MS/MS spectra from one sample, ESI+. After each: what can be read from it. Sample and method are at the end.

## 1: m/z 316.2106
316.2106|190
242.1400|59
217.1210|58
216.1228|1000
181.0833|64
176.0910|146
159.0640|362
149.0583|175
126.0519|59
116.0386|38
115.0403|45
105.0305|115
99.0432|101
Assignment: Tentatively COC(=O)CCC(=O)OCCN1C(C)(C)CC(O)CC1(C)C or a related isomer (C16H29NO5, [M+H]+). Estimated probability 0.52. Retention 91 s.
Peak formulas, by exact mass: 316.2106 C16H30NO5+ precursor; 242.1400 C12H20NO4+ loss of C4H10O; 217.1210 C14H17O2+ loss of C2H13NO3; 216.1228 C10H18NO4+; 176.0910 C7H14NO4+; 159.0640 C7H11O4+; 149.0583 C9H9O2+; 99.0432 C5H7O2+
Ranked candidates for C16H29NO5 [M+H]+: COC(=O)CCC(=O)OCCN1C(C)(C)CC(O)CC1(C)C (0.41); C=C(CC(=O)OC)OOCCN1C(C)(C)CC(O)CC1(C)C (0.07); COC(=O)CCC(=O)OCCN1C(C)(C)CCC(O)C1(C)C (0.05); not listed (0.47)

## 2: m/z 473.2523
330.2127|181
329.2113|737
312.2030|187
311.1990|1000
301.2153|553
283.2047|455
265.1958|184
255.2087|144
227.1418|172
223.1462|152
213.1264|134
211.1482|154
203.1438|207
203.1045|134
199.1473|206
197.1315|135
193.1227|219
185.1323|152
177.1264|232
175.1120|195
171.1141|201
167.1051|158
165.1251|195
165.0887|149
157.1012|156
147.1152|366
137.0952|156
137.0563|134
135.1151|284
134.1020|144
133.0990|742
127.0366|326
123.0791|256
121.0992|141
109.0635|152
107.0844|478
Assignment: Best ion formula, uncertain: C27H37O7+. Estimated probability 0.53. Retention 253 s.
Peak formulas, by exact mass: 329.2113 C21H29O3+; 311.1990 C21H27O2+; 301.2153 C20H29O2+; 283.2047 C20H27O+; 265.1958 C20H25+; 255.2087 C19H27+; 227.1418 C16H19O+; 223.1462 C17H19+; 213.1264 C15H17O+; 211.1482 C16H19+; 203.1438 C14H19O+; 199.1473 C15H19+; 197.1315 C15H17+; 193.1227 C12H17O2+; 185.1323 C14H17+; 177.1264 C12H17O+; 175.1120 C12H15O+; 167.1051 C10H15O2+; 157.1012 C12H13+; 137.0952 C9H13O+; 109.0635 C7H9O+; 107.0844 C8H11+

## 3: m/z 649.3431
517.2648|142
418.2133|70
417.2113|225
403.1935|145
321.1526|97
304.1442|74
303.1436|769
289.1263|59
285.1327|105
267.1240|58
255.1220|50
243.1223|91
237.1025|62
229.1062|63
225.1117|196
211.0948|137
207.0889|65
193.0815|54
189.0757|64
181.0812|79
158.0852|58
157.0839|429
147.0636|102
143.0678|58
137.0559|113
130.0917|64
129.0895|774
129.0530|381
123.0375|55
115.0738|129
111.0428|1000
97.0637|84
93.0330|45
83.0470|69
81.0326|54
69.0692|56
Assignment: Likely formula C31H52O14 ([M+H]+, ion C31H53O14+). Estimated probability 0.73. Retention 278 s.
Peak formulas, by exact mass: 517.2648 C25H41O11+; 417.2113 C20H33O9+; 403.1935 C19H31O9+; 321.1526 C14H25O8+; 303.1436 C14H23O7+; 289.1263 C13H21O7+; 285.1327 C14H21O6+; 267.1240 C14H19O5+; 243.1223 C12H19O5+; 229.1062 C11H17O5+; 225.1117 C12H17O4+; 211.0948 C11H15O4+; 189.0757 C8H13O5+; 129.0895 C7H13O2+; 111.0428 C6H7O2+; 97.0637 C6H9O+; 93.0330 C6H5O+; 81.0326 C5H5O+; 69.0692 C5H9+

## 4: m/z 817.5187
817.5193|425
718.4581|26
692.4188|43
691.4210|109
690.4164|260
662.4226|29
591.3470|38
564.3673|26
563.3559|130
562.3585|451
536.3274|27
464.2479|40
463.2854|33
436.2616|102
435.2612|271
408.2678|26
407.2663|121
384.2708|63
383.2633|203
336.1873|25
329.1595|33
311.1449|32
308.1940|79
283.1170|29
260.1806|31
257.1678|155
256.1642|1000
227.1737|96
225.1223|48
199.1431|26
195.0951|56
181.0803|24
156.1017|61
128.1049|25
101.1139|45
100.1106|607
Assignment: Best ion formula, uncertain: C41H69N8O9+. Estimated probability 0.66. Retention 283 s.
Peak formulas, by exact mass: 817.5193 C41H69N8O9+ precursor; 256.1642 C12H22N3O3+; 225.1223 C11H17N2O3+; 156.1017 C8H14NO2+; 100.1106 C6H14N+

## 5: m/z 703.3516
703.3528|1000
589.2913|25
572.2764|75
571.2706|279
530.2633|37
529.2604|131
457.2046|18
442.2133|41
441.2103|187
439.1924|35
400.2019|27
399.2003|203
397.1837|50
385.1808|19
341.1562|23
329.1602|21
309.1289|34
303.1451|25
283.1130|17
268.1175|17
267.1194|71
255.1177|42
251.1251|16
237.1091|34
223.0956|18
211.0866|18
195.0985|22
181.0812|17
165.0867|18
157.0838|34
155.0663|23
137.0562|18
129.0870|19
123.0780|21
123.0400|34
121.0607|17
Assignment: Likely CCC(C)C(OC(C)=O)C(=O)OC(C(=O)OC(C(=O)OC(C(=O)OCC(O)C(O)C(O)C(O)CO)C(C)CC)C(C)CC)C(C)CC (C32H56O15, [M+Na]+). Another ion of the same compound would help confirm this. Estimated probability 0.70. Retention 285 s.
Peak formulas, by exact mass: 703.3528 C32H56NaO15+ precursor; 571.2706 C26H44NaO12+; 439.1924 C20H32NaO9+; 329.1602 C16H25O7+; 303.1451 C14H23O7+; 267.1194 C12H20NaO5+; 251.1251 C12H20NaO4+; 157.0838 C6H14NaO3+; 155.0663 C6H12NaO3+

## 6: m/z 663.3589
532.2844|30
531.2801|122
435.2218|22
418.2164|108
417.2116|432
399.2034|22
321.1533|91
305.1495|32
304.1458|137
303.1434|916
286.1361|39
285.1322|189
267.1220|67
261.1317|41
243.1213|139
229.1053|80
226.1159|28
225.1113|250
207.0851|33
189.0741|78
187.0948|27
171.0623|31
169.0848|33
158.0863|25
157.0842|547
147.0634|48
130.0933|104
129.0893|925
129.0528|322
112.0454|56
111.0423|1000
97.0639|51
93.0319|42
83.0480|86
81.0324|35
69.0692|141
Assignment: Likely formula C32H54O14 ([M+H]+, ion C32H55O14+). Much of the strong signal is not assigned to this ion. Retention 287 s.

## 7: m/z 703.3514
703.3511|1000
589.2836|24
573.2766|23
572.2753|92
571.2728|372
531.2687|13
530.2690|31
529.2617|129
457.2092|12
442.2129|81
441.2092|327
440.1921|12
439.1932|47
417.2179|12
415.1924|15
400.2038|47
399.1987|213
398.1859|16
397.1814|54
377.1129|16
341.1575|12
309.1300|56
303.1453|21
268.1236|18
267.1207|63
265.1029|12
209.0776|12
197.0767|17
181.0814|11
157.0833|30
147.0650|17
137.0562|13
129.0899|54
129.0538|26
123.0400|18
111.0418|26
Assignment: Likely CCC(C)C(OC(C)=O)C(=O)OC(C(=O)OC(C(=O)OC(C(=O)OCC(O)C(O)C(O)C(O)CO)C(C)CC)C(C)CC)C(C)CC (C32H56O15, [M+Na]+). Another ion of the same compound would help confirm this. Estimated probability 0.73. Retention 287 s.
Peak formulas, by exact mass: 703.3511 C32H56NaO15+ precursor; 571.2728 C26H44NaO12+; 439.1932 C20H32NaO9+; 397.1814 C18H30NaO8+; 309.1300 C14H22NaO6+; 303.1453 C14H23O7+; 157.0833 C6H14NaO3+; 147.0650 C6H11O4+; 129.0899 C7H13O2+ from *C(OC(C)=O)C(C)CC; 129.0538 C6H9O3+; 111.0418 C4H8NaO2+

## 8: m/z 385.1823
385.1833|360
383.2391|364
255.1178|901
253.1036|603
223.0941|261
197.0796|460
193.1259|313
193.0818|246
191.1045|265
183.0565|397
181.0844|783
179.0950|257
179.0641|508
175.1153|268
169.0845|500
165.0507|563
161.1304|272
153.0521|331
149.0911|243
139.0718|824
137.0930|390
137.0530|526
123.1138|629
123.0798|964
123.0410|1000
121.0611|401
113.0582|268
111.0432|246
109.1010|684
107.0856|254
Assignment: Low-mass fragments fit 149.0911 C5H13N2O3+, 109.1010 C8H13+, 107.0856 C8H11+. No formula scored well. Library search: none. Retention 331 s.

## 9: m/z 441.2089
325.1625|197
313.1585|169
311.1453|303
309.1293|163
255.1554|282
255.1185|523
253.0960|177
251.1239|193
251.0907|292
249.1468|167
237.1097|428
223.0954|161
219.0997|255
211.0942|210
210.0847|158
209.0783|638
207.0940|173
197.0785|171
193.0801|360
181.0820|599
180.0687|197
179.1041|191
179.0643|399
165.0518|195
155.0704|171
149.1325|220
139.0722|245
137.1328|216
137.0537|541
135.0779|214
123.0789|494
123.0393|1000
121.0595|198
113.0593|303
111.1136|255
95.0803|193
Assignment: Best ion formula, uncertain: C22H33O9+. This scan alone may not settle the call. Much of the strong signal is not assigned to this ion. Retention 351 s.

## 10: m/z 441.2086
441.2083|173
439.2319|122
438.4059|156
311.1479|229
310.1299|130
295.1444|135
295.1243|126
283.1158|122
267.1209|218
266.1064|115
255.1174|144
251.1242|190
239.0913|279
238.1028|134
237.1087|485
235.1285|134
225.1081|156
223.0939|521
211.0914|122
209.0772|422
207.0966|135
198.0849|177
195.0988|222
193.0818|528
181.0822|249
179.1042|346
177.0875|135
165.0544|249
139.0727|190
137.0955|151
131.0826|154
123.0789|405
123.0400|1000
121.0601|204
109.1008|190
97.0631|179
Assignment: Best ion formula, uncertain: C22H33O9+. This scan alone may not settle the call. Much of the strong signal is not assigned to this ion. Retention 353 s.

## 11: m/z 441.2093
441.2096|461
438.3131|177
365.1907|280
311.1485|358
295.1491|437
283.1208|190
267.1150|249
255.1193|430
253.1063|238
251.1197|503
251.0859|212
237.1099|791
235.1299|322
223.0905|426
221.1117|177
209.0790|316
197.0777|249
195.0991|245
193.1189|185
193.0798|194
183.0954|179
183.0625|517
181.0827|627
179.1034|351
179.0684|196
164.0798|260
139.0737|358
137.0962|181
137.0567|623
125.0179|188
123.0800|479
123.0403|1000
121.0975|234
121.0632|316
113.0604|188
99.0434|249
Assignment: Best ion formula, uncertain: C22H33O9+. This scan alone may not settle the call. Much of the strong signal is not assigned to this ion. Retention 355 s.

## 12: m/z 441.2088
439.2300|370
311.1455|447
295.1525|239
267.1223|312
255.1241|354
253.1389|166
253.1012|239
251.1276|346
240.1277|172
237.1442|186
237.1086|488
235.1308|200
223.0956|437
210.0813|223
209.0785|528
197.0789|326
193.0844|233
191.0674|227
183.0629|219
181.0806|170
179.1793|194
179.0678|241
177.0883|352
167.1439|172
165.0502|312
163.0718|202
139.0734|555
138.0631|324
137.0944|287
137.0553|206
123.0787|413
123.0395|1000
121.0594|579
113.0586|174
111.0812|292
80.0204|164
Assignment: Best ion formula, uncertain: C22H33O9+. This scan alone may not settle the call. Much of the strong signal is not assigned to this ion. Retention 357 s.

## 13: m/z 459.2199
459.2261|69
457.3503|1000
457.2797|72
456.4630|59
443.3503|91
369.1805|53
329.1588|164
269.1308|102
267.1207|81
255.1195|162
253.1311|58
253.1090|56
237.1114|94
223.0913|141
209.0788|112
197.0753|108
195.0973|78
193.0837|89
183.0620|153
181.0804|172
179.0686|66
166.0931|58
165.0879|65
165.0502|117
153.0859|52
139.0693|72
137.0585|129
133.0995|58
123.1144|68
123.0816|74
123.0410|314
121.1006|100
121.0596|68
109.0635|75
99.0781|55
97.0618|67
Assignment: Best ion formula, uncertain: C20H36NaO10+. Another ion of the same compound would help confirm this. Much of the strong signal is not assigned to this ion. Retention 371 s.

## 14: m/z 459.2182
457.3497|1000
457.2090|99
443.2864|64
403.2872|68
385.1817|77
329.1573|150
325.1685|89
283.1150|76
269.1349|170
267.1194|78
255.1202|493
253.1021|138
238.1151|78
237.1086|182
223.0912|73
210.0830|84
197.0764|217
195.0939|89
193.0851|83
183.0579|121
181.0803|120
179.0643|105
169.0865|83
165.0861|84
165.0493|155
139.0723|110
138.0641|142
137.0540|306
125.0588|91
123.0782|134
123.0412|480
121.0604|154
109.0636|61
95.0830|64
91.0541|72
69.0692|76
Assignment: Probably not a sample metabolite as such: magnesium adduct ion, MgC16H38N3O8Cl+. Estimated probability 0.85. Retention 380 s.

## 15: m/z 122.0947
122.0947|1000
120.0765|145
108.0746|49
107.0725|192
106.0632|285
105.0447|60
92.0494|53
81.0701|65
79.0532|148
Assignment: Low-mass fragments fit 92.0494 C6H6N+, 81.0701 C6H9+. No formula scored well. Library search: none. Retention 382 s.

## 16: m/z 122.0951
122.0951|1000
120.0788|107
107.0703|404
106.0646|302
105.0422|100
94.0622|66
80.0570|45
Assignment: Low-mass fragments fit 107.0703 C4H11O3+, 106.0646 C7H8N+. No formula scored well. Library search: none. Retention 386 s.

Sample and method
Sample origin: Antennariella placitae
MS platform: impact HD
Preparation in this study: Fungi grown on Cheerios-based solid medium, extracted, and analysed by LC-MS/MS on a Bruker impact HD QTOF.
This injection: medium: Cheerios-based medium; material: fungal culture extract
Data set: Metabolomic fungi samples grown on a Cheerios-based medium UPDATED
